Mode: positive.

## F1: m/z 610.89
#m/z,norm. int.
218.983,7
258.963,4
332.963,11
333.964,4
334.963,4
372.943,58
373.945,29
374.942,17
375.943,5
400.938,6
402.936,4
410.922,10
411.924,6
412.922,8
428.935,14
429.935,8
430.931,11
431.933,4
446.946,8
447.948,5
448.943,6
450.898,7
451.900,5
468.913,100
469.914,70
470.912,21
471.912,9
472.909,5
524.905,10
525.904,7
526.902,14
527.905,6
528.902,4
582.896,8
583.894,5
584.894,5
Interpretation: Reads as inorganic or metal-containing ion. Observed at 2.5 min.

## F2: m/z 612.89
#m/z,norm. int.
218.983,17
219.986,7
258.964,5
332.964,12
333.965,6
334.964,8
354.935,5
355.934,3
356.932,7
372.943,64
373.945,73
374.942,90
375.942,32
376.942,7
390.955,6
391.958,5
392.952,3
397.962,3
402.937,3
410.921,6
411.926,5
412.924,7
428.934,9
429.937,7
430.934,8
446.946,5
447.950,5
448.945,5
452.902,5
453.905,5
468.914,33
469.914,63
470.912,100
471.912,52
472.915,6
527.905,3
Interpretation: Reads as inorganic or metal-containing ion. Observed at 2.5 min.

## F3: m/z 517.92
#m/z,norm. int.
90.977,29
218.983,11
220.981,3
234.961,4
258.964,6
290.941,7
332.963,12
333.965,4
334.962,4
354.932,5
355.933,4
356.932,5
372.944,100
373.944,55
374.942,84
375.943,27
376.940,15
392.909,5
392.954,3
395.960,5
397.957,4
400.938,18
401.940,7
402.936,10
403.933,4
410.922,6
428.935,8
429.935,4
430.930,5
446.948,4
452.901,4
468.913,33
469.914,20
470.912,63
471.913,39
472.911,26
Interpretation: Reads as inorganic or metal-containing ion. Observed at 2.5 min.

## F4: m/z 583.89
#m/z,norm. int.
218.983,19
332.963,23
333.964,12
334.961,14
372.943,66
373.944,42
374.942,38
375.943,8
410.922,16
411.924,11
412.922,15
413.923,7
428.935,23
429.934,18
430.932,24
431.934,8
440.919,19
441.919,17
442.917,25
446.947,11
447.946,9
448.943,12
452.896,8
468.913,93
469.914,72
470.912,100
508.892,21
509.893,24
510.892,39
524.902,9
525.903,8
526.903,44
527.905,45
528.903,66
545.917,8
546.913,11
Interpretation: Reads as inorganic or metal-containing ion. Observed at 2.5 min.

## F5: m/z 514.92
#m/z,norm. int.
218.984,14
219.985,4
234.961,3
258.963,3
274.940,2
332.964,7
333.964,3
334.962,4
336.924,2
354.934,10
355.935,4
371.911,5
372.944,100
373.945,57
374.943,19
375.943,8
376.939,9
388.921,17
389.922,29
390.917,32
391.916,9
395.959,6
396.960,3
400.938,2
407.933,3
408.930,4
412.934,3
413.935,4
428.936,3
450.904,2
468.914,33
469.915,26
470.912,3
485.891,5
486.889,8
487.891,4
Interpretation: Reads as inorganic or metal-containing ion. Observed at 2.5 min.

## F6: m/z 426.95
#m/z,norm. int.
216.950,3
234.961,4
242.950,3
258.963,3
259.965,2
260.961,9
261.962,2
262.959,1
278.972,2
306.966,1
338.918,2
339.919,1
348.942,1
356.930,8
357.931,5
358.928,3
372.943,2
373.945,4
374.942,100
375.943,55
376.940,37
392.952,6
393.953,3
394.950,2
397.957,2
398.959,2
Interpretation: Reads as inorganic or metal-containing ion. Observed at 2.5 min.

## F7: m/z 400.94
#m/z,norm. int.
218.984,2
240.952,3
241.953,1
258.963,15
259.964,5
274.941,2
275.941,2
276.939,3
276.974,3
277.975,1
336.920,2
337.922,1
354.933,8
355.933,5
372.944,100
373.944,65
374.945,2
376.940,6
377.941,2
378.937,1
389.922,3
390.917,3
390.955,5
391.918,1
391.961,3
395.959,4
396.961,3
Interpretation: Reads as inorganic or metal-containing ion. Observed at 2.5 min.

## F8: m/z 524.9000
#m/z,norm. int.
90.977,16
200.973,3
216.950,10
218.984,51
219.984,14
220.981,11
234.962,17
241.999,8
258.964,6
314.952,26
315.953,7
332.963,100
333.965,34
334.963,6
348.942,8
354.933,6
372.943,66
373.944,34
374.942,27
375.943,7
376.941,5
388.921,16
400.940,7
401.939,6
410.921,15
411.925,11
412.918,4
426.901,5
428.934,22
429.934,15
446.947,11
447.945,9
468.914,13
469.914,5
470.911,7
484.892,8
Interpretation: Reads as inorganic or metal-containing ion. Observed at 2.5 min.

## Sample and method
Organism or sample type: Theonella swinhoei
Acquired on: Q Exactive
Preparation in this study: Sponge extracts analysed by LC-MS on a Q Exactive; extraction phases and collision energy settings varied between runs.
Sample: material: sponge tissue
Data set: Theonella swinhoei (white chemotype)
MassIVE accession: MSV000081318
